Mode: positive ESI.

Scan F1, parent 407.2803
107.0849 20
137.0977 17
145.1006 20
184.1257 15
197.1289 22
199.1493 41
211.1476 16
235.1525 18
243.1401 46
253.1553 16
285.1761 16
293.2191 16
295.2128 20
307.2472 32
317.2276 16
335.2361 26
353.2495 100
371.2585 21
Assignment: Composition C24H39O5+; not identified further. Observed at 267 s.

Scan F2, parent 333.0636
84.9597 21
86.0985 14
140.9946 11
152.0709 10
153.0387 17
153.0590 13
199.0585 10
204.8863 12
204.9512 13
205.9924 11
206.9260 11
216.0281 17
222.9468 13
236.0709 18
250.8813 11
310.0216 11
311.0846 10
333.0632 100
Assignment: Best ion formula, uncertain: C12H14N4NaO4S+. Another ion of the same compound would help confirm this. Observed at 203 s.

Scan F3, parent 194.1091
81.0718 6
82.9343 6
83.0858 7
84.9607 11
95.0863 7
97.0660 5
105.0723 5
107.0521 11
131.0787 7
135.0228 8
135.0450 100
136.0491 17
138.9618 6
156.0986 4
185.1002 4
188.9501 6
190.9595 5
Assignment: Unassigned. Observed at 245 s.

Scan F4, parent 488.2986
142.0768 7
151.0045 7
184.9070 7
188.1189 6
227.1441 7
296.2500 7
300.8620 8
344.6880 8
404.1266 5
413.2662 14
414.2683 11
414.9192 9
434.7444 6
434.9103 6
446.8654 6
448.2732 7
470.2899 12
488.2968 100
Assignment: Tentatively glycocholic acid, CC(CCC(=O)NCC(=O)O)C1CCC2C3C(O)CC4CC(O)CCC4(C)C3CC(O)C12C or a related isomer (C26H43NO6, [M+Na]+). Observed at 252 s.

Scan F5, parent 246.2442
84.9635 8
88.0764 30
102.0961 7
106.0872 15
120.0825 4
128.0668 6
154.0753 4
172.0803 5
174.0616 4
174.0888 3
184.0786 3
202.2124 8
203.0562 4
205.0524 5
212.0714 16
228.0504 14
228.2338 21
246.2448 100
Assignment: Neutral losses: H2O to 228.2338. By mass alone: 88.0764 C4H10NO+. Observed at 218 s.

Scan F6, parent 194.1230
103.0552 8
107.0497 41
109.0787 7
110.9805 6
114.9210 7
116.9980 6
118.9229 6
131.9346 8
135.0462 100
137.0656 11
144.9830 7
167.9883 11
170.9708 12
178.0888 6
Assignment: Unassigned. Observed at 274 s.

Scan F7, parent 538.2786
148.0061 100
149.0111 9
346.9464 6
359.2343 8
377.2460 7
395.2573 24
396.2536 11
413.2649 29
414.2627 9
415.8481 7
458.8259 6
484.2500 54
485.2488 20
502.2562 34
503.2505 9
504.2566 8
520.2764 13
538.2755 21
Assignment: Tentatively Taurocholic acid, CC(CCC(=O)NCCS(=O)(=O)O)C1CCC2C3C(O)CC4CC(O)CCC4(C)C3CC(O)C12C or a related isomer (C26H45NO7S, [M+Na]+). Observed at 237 s.
Peak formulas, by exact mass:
m/z 148.0061 C4H6NO3S+
m/z 413.2649 C24H38NaO4+
m/z 538.2755 precursor

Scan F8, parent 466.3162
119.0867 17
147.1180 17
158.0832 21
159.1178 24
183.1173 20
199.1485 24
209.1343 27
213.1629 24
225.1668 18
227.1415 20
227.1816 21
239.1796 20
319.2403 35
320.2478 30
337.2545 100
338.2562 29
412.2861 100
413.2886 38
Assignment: [M+H]+ of C26H43NO6; probably glycocholic acid, CC(CCC(=O)NCC(=O)O)C1CCC2C3C(O)CC4CC(O)CCC4(C)C3CC(O)C12C or a near isomer. This scan alone may not settle the call. Observed at 252 s.
Peak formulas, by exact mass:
m/z 183.1173 C14H15+
m/z 199.1485 C15H19+
m/z 213.1629 C16H21+
m/z 239.1796 C18H23+
m/z 319.2403 C24H31+
m/z 337.2545 C24H33O+
m/z 412.2861 C26H38NO3+

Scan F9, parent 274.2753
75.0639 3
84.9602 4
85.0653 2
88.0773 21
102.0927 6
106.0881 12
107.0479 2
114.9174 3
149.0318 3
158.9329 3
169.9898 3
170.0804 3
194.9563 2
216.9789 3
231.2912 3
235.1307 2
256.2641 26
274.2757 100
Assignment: Tentatively Lauryldiethanolamine, CCCCCCCCCCCCN(CCO)CCO or a related isomer (C16H35NO2, [M+H]+). Observed at 261 s.

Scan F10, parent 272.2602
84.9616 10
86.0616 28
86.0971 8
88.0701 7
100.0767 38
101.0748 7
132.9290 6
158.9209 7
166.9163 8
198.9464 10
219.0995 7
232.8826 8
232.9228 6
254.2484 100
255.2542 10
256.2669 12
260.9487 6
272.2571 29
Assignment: Composition C16H34NO2+; not identified further. This scan alone may not settle the call. Observed at 272 s.
Peak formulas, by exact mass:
m/z 86.0971 C5H12N+
m/z 100.0767 C5H10NO+
m/z 254.2484 C16H32NO+
m/z 272.2571 precursor

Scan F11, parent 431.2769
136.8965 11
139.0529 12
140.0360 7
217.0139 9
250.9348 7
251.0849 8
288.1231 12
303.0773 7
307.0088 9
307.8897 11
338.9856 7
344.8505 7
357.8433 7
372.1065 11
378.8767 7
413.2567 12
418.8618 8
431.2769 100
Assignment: Best ion formula, uncertain: C24H40NaO5+. This scan alone may not settle the call. Observed at 288 s.

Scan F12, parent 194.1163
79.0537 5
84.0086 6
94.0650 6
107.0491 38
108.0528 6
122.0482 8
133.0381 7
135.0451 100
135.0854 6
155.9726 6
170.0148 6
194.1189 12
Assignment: Composition C11H16NO2+; not identified further. This scan alone may not settle the call. Observed at 280 s.

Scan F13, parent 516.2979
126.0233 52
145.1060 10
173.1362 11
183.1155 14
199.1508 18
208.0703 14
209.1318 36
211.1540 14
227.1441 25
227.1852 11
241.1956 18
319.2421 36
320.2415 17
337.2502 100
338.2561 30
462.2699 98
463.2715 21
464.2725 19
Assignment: Composition C26H46NO7S+; not identified further. Observed at 236 s.

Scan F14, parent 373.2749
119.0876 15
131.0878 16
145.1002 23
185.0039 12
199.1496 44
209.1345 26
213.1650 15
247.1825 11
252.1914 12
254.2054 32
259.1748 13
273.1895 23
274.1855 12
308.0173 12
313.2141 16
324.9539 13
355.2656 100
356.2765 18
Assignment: Best ion formula, uncertain: C24H37O3+. Some main peaks are unassigned, so the spectrum may be mixed. Observed at 288 s.

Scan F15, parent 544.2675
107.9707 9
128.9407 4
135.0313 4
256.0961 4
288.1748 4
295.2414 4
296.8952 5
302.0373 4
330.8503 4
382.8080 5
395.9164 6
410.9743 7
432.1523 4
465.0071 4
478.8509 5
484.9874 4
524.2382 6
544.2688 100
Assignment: Best ion formula, uncertain: C31H39NNaO6+. This scan alone may not settle the call. Observed at 285 s.

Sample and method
Mass spectrometer: maXis
Preparation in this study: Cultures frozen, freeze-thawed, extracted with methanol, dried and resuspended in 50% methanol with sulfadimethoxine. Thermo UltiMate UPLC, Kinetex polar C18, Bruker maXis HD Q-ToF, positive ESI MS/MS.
Sample metadata: method: polar C18 reverse phase, positive ESI, maXis Q-ToF; time: 72 h anaerobic incubation; strain: Clostridium cadaveris CC44_001G; medium: fecal culture medium with bile salts; extract: methanol; run type: medium control
Title: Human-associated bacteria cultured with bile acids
